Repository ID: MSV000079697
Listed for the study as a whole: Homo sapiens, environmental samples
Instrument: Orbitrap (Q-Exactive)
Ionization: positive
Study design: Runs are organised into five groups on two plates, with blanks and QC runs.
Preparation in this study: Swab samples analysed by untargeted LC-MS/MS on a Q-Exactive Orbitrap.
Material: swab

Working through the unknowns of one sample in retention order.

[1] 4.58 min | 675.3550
81.071 [27] = C6H9+; 83.086 [26] = C6H11+; 89.060 [56] = C4H9O2+; 97.102 [44] = C7H13+
107.086 [34] = C8H11+; 111.044 [41] = C6H7O2+; 125.096 [76] = C8H13O+; 133.086 [28] = C6H13O3+
189.112 [80] = C9H17O4+; 227.128 [100] = C12H19O4+
ID: Ion formula probably C33H55O14+. A better scan would help confirm this.

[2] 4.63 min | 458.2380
109.101 [4] = C8H13+; 127.112 [13] = C8H15O+; 149.023 [51] = C8H5O3+; 150.027 [6]
201.148 [100] = C11H21O3+; 202.152 [15]; 223.060 [27] = C11H11O5+; 349.164 [5] = C19H25O6+
423.201 [12] = C22H31O8+ (H2O + NH3 lost); 424.204 [4]
ID: Ion formula probably C22H36NO9+.

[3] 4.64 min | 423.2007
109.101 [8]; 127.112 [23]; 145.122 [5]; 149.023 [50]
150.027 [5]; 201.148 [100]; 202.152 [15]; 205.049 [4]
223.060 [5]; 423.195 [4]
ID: Candidate ion formulas, none certain: C22H31O8+ (score 0.81, explains 82%). If right, neutral C22H30O8, [M+H]+. Under C22H31O8+: assigned ions: 223.060 C11H11O5+, 205.049 C11H9O4+, 201.148 C11H21O3+, 149.023 C8H5O3+, 145.122 C8H17O2+, 127.112 C8H15O+, 109.101 C8H13+.
